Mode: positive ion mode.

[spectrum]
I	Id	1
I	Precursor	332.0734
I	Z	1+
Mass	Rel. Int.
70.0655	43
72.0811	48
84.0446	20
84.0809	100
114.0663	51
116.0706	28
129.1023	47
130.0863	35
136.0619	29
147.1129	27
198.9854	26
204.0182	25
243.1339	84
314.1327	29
Tentatively N-Acetylmuramic Acid, CC(=O)NC1C(O)OC(CO)C(O)C1OC(C)C(=O)O (C11H19NO8, [M+K]+). Another ion of the same compound would help confirm this. (p = 0.51). RT = 0.3 min.
Peak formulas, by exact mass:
m/z 204.0182 C9H9KO3+•
m/z 130.0863 C6H12NO2+
m/z 116.0706 C5H10NO2+
m/z 84.0809 C5H10N+
m/z 84.0446 C4H6NO+
m/z 72.0811 C4H10N+
m/z 70.0655 C4H8N+

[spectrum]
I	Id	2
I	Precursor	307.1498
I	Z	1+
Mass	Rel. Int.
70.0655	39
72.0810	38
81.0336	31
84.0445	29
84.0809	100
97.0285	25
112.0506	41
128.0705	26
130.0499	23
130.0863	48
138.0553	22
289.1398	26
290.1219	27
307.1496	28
Tentative composition C12H23N2O7+. Another ion of the same compound would help confirm this. (p = 0.87). RT = 0.4 min.
Peak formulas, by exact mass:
m/z 307.1496 C12H23N2O7+ precursor
m/z 290.1219 C12H20NO7+ (NH3 lost)
m/z 289.1398 C12H21N2O6+ (H2O lost)
m/z 138.0553 C7H8NO2+
m/z 130.0863 C6H12NO2+
m/z 130.0499 C5H8NO3+
m/z 128.0705 C6H10NO2+
m/z 97.0285 C5H5O2+
m/z 84.0809 C5H10N+
m/z 84.0445 C4H6NO+
m/z 81.0336 C5H5O+
m/z 72.0810 C4H10N+
m/z 70.0655 C4H8N+

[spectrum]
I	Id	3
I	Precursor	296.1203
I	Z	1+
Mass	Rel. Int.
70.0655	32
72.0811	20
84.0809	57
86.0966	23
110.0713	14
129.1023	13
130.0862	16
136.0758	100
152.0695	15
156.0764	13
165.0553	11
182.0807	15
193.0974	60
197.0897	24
By mass alone: 156.0764 C6H10N3O2+, 86.0966 C5H12N+, 84.0809 C5H10N+, 72.0811 C4H10N+, 70.0655 C4H8N+. Commonly read as 86.0966 (leucine or isoleucine immonium), 84.0809 (lysine or pipecolate immonium), 70.0655 (proline immonium), though other structures fit. RT = 0.5 min

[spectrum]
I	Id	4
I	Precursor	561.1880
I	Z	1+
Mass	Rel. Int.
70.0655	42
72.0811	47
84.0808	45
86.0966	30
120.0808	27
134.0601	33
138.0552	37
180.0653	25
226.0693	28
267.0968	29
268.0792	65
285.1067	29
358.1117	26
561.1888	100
[M+Na]+ of C21H34N2O14; a weak lead is (NAG)(DAM)-None, CC(=O)NC1C(OC2C(COC(C)=O)OC(O)C(NC(C)=O)C2OC(C)C(=O)O)OC(CO)C(O)C1O or something close to it. Another ion of the same compound would help confirm this. (p = 0.59). RT = 0.5 min.
Peak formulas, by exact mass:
m/z 561.1888 C21H34N2NaO14+ precursor
m/z 358.1117 C13H21NNaO9+
m/z 268.0792 C10H15NNaO6+
m/z 226.0693 C8H13NNaO5+
m/z 180.0653 C9H10NO3+
m/z 138.0552 C7H8NO2+
m/z 134.0601 C8H8NO+
m/z 120.0808 C8H10N+
m/z 86.0966 C5H12N+
m/z 84.0808 C5H10N+
m/z 72.0811 C4H10N+
m/z 70.0655 C4H8N+

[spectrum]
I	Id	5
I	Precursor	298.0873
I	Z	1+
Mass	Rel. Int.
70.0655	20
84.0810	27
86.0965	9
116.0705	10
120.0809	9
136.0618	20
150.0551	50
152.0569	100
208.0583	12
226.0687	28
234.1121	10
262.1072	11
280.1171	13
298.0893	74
Tentative composition C11H17NNaO7+. Another ion of the same compound would help confirm this. RT = 0.6 min

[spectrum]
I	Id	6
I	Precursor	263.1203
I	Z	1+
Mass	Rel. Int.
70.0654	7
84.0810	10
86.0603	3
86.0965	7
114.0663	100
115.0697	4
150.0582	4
By mass alone: 86.0965 C5H12N+, 84.0810 C5H10N+, 70.0654 C4H8N+. RT = 0.6 min

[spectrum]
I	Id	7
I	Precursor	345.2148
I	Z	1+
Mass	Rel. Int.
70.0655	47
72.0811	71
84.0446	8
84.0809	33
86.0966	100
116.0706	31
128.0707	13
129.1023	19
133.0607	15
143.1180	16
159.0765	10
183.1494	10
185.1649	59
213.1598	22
Ion C15H29N4O5+, likely [M+H]+ of C15H28N4O5; structure open. This scan alone may not settle the call. (p = 0.83). RT = 0.6 min.
Peak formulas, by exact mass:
m/z 213.1598 C11H21N2O2+
m/z 185.1649 C10H21N2O+
m/z 183.1494 C10H19N2O+
m/z 159.0765 C6H11N2O3+
m/z 143.1180 C7H15N2O+
m/z 133.0607 C4H9N2O3+
m/z 129.1023 C6H13N2O+
m/z 128.0707 C6H10NO2+
m/z 116.0706 C5H10NO2+
m/z 86.0966 C5H12N+
m/z 84.0809 C5H10N+
m/z 84.0446 C4H6NO+
m/z 72.0811 C4H10N+
m/z 70.0655 C4H8N+

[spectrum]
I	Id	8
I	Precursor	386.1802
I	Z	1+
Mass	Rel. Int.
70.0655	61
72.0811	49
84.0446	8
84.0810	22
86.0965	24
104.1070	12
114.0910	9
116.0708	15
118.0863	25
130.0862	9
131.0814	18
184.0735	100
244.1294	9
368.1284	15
By mass alone: 131.0814 C5H11N2O2+, 118.0863 C5H12NO2+, 116.0708 C5H10NO2+, 104.1070 C5H14NO+, 86.0965 C5H12N+, 84.0810 C5H10N+, 84.0446 C4H6NO+, 72.0811 C4H10N+, 70.0655 C4H8N+. Commonly read as 84.0810 (lysine or pipecolate immonium), 70.0655 (proline immonium), though other structures fit. RT = 0.6 min

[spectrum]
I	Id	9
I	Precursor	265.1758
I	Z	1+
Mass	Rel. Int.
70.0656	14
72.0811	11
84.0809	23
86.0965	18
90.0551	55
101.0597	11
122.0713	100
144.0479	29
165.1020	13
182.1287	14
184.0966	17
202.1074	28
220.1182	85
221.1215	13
Ion C11H25N2O5+, likely [M+NH4]+ of C11H21NO5; structure open. Class: Carboxylic acids and derivatives. (p = 0.92). RT = 0.7 min.
Peak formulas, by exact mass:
m/z 220.1182 C9H18NO5+ (C2H7N lost)
m/z 202.1074 C9H16NO4+ (C2H9NO lost)
m/z 184.0966 C9H14NO3+ (C2H11NO2 lost)
m/z 165.1020 C9H13N2O+
m/z 101.0597 C5H9O2+
m/z 90.0551 C3H8NO2+
m/z 86.0965 C5H12N+
m/z 84.0809 C5H10N+
m/z 72.0811 C4H10N+
m/z 70.0656 C4H8N+

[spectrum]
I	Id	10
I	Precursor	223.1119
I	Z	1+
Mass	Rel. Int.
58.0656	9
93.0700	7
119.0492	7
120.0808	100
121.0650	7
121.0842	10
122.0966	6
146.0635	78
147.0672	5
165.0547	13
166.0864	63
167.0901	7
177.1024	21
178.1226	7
By mass alone: 58.0656 C3H8N+. RT = 0.9 min

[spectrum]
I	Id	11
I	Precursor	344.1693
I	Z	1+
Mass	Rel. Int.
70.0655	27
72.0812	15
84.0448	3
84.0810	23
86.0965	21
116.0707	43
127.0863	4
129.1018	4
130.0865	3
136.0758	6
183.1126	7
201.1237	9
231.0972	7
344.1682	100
By mass alone: 116.0707 C5H10NO2+, 86.0965 C5H12N+, 84.0810 C5H10N+, 84.0448 C4H6NO+, 72.0812 C4H10N+, 70.0655 C4H8N+. Commonly read as 86.0965 (leucine or isoleucine immonium), 84.0810 (lysine or pipecolate immonium), 70.0655 (proline immonium), though other structures fit. RT = 1.0 min

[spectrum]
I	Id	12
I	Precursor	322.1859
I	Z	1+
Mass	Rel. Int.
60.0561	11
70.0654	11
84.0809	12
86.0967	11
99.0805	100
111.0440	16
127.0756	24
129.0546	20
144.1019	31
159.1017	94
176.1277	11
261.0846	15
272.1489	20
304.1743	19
Tentative composition C15H24N5O3+. Another ion of the same compound would help confirm this. (p = 0.57). RT = 1.0 min.
Peak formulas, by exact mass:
m/z 272.1489 C14H18N5O+ (CH6O2 lost)
m/z 176.1277 C8H18NO3+
m/z 159.1017 C8H15O3+
m/z 144.1019 C7H14NO2+
m/z 129.0546 C6H9O3+
m/z 127.0756 C7H11O2+
m/z 111.0440 C6H7O2+
m/z 99.0805 C6H11O+
m/z 86.0967 C5H12N+
m/z 84.0809 C5H10N+
m/z 70.0654 C4H8N+

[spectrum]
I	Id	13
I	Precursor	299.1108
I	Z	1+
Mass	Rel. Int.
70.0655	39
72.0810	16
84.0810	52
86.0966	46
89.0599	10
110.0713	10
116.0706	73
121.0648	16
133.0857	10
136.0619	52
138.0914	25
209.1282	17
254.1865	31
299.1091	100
Tentative composition C10H15N6O5+. Another ion of the same compound would help confirm this. (p = 0.57). RT = 1.1 min.
Peak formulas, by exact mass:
m/z 299.1091 C10H15N6O5+ precursor
m/z 209.1282 C9H15N5O+•
m/z 136.0619 C5H6N5+
m/z 133.0857 C6H13O3+
m/z 116.0706 C5H10NO2+
m/z 110.0713 C5H8N3+
m/z 89.0599 C4H9O2+
m/z 86.0966 C5H12N+
m/z 84.0810 C5H10N+
m/z 72.0810 C4H10N+
m/z 70.0655 C4H8N+

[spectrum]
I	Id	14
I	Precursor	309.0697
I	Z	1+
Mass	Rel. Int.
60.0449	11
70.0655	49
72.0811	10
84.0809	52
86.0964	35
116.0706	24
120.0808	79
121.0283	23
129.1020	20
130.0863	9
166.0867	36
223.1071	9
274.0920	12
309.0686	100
By mass alone: 120.0808 C8H10N+, 116.0706 C5H10NO2+, 86.0964 C5H12N+, 84.0809 C5H10N+, 72.0811 C4H10N+, 70.0655 C4H8N+, 60.0449 C2H6NO+. Commonly read as 120.0808 (phenylalanine immonium), 86.0964 (leucine or isoleucine immonium), 84.0809 (lysine or pipecolate immonium), though other structures fit. RT = 1.2 min

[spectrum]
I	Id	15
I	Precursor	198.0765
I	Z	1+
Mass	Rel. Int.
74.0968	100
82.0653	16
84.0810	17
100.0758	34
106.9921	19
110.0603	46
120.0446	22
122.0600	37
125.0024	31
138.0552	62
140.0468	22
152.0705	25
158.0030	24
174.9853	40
Ion C9H12NO4+, likely [M+H]+ of C9H11NO4; structure open. (p = 0.85). RT = 1.3 min.
Peak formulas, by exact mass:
m/z 152.0705 C8H10NO2+ (CH2O2 lost)
m/z 140.0468 C7H8O3+•
m/z 138.0552 C7H8NO2+ (C2H4O2 lost)
m/z 122.0600 C7H8NO+ (C2H4O3 lost)
m/z 120.0446 C7H6NO+ (C2H6O3 lost)
m/z 110.0603 C6H8NO+ (C3H4O3 lost)
m/z 100.0758 C5H10NO+ (C4H2O3 lost)
m/z 84.0810 C5H10N+
m/z 82.0653 C5H8N+

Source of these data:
Sample origin: Mus musculus
Instrument: Q Exactive
Preparation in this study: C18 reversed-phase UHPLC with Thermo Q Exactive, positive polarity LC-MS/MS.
Study design: Untargeted metabolomics of mice exposed to sleep disruption.
Strain: C57BL/6N
Method: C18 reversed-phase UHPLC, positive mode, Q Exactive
Treatment: sleep disruption (group not specified)
Data set: ONR MouseStudy
